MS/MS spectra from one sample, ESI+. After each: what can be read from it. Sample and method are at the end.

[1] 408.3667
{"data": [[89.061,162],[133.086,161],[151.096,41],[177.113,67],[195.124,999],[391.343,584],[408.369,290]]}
[M+NH4]+ of C22H46O5; a weak lead is 2-[2-[2-(2-tetradecoxyethoxy)ethoxy]ethoxy]ethanol, CCCCCCCCCCCCCCOCCOCCOCCOCCO or something close to it. Likely class: Organooxygen compounds. Confidence 0.51. RT 160 s.
Ranked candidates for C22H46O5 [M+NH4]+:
0.51 2-[2-[2-(2-tetradecoxyethoxy)ethoxy]ethoxy]ethanol, CCCCCCCCCCCCCCOCCOCCOCCOCCO
0.49 something else
Annotated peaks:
m/z 151.096 C6H15O4+
m/z 195.124 C8H19O5+
m/z 391.343 C22H47O5+
m/z 408.369 C22H50NO5+ precursor

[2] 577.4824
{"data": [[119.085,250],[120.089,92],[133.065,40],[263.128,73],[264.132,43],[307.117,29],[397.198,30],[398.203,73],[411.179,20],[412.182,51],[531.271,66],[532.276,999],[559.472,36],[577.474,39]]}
Ion formula probably C36H65O5+. Another ion of the same compound would help confirm this. Much of the strong signal is not assigned to this ion. RT 184 s.

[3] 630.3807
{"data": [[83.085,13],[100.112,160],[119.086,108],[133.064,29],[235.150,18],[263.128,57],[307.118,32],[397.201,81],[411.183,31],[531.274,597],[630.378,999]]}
By mass alone: 119.086 C9H11+, 100.112 C6H14N+. RT 175 s.

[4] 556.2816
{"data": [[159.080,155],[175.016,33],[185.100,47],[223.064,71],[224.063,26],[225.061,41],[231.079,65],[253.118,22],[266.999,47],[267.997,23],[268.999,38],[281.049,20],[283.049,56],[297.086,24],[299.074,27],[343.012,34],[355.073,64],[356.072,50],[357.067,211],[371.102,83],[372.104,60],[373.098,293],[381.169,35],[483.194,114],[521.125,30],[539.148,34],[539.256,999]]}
Neutral losses: NH3 to 539.256. Formula candidates: C30H42N3O5S+ (83% of fragment height). RT 184 s.

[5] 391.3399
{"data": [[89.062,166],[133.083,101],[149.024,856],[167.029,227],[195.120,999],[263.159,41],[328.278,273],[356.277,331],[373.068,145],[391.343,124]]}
Ion formula probably C22H47O5+. A better scan would help confirm this. Much of the strong signal is not assigned to this ion. RT 163 s.

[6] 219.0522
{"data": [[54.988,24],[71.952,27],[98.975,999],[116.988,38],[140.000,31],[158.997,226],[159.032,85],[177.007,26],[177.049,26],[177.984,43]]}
Likely metal adduct ion. Confidence 0.60. RT 180 s.

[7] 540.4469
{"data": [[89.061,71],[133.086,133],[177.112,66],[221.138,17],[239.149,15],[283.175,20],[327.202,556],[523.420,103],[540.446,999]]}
Ion C28H62NO8+, likely [M+NH4]+ of C28H58O8; structure open. Confidence 0.87. RT 149 s.
Ranked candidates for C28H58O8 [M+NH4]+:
0.26 CCCCCCCCCCCCCCOCCOCCOCCOCCOCCOCCOCCO
0.06 CCCCCCCCCCCCC(C)OCCOCCOCCOCCOCCOCCOCCO (in silico)
0.68 something else
Annotated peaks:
m/z 327.202 C14H31O8+
m/z 523.420 C28H59O8+
m/z 540.446 C28H62NO8+ precursor

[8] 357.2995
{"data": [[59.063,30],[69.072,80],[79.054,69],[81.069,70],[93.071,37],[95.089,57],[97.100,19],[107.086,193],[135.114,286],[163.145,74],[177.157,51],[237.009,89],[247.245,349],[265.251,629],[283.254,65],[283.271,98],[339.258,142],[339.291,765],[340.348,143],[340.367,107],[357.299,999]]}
[M+H]+ of MG 18:1, C21H40O4. A better scan would help confirm this. Confidence 0.92. RT 180 s.
Annotated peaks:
m/z 79.054 C6H7+
m/z 81.069 C6H9+
m/z 107.086 C8H11+
m/z 265.251 C18H33O+
m/z 339.291 C21H39O3+
m/z 357.299 C21H41O4+ precursor

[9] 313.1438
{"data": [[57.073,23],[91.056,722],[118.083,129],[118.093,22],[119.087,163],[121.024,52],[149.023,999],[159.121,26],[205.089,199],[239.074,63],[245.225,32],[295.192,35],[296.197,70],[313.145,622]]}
By mass alone: 119.087 C9H11+, 91.056 C7H7+. Often a marker: 91.056 (benzyl or tropylium); isomers are possible. RT 183 s.

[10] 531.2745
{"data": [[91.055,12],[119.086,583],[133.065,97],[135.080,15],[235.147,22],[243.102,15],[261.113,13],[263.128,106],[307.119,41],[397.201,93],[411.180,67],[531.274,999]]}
By mass alone: 119.086 C9H11+. Formula candidates: C33H39O6+ (100% of fragment height). RT 173 s.

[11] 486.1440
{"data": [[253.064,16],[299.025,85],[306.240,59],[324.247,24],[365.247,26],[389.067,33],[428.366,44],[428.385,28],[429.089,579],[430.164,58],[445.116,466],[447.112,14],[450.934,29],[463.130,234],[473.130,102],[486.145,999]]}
Likely siloxane background ion. Confidence 0.95. RT 146 s.

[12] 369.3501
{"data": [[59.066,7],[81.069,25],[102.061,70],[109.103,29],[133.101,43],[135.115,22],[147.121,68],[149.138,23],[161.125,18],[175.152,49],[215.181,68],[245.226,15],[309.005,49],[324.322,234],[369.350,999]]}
Ion formula probably C27H45+. This spectrum alone may not be enough to confirm it. RT 181 s.

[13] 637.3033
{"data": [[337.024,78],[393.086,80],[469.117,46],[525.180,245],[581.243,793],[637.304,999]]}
Ion formula probably C33H51O8P2+. Another ion of the same compound would help confirm this. Confidence 0.75. RT 161 s.
Annotated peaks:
m/z 393.086 C15H23O8P2+
m/z 469.117 C21H27O8P2+
m/z 525.180 C25H35O8P2+
m/z 581.243 C29H43O8P2+
m/z 637.304 C33H51O8P2+ precursor

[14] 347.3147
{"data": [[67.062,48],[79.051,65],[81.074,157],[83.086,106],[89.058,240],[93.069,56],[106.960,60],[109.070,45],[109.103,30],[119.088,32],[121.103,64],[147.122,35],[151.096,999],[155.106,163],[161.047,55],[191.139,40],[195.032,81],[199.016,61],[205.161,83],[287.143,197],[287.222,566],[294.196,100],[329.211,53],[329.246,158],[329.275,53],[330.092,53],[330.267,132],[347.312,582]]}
Ion formula probably C20H43O4+. RT 166 s.

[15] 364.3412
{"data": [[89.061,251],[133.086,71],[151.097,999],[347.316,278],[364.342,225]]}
[M+NH4]+ of C20H42O4; probably 2-[2-(2-tetradecoxyethoxy)ethoxy]ethanol, CCCCCCCCCCCCCCOCCOCCOCCO or a near isomer. Confidence 0.72. RT 168 s.
Ranked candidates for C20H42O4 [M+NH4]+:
0.72 2-[2-(2-tetradecoxyethoxy)ethoxy]ethanol, CCCCCCCCCCCCCCOCCOCCOCCO
0.28 something else
Annotated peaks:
m/z 151.097 C6H15O4+
m/z 347.316 C20H43O4+
m/z 364.342 C20H46NO4+ precursor

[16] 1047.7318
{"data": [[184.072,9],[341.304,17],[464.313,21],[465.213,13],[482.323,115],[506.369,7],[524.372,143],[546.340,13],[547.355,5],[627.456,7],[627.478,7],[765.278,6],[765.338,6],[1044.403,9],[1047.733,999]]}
The ion is C52H109N2O14P2+. Likely class: Glycerophospholipids. Confidence 0.90. RT 155 s.
Annotated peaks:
m/z 341.304 C21H41O3+
m/z 464.313 C23H47NO6P+
m/z 627.478 C31H67N2O10+
m/z 1047.733 C52H109N2O14P2+ precursor

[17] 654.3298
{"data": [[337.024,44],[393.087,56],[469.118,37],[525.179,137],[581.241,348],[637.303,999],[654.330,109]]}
Tentatively CC(C)(C)c1ccc(OP2(=O)OCC3(CO2)COP(=O)(Oc2ccc(C(C)(C)C)cc2C(C)(C)C)OC3)c(C(C)(C)C)c1 (C33H50O8P2, [M+NH4]+). Confidence 0.63. RT 159 s.
Ranked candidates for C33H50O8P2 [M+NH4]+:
0.63 CC(C)(C)c1ccc(OP2(=O)OCC3(CO2)COP(=O)(Oc2ccc(C(C)(C)C)cc2C(C)(C)C)OC3)c(C(C)(C)C)c1
0.37 something else
Annotated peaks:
m/z 393.087 C15H23O8P2+
m/z 525.179 C25H35O8P2+
m/z 581.241 C29H43O8P2+
m/z 637.303 C33H51O8P2+
m/z 654.330 C33H54NO8P2+ precursor

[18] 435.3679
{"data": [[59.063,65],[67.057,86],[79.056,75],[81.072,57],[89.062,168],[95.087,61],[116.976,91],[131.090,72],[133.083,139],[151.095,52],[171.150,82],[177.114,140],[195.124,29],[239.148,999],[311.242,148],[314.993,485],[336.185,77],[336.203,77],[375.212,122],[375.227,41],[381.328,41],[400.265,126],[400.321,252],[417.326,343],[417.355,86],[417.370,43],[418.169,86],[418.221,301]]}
Ion formula probably C24H51O6+. A better scan would help confirm this. RT 155 s.

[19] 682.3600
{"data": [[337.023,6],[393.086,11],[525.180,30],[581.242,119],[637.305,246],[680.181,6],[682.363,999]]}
Neutral losses: C2H7N to 637.305. Formula candidates: C31H56NO15+ (94% of fragment height). RT 161 s.

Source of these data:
Organism or sample type: Homo sapiens
Sample metadata: treatment: aromatase inhibitor therapy; material: serum; method: positive mode; clinical group: no significant arthralgia, stayed on therapy; time: 3 months
Study: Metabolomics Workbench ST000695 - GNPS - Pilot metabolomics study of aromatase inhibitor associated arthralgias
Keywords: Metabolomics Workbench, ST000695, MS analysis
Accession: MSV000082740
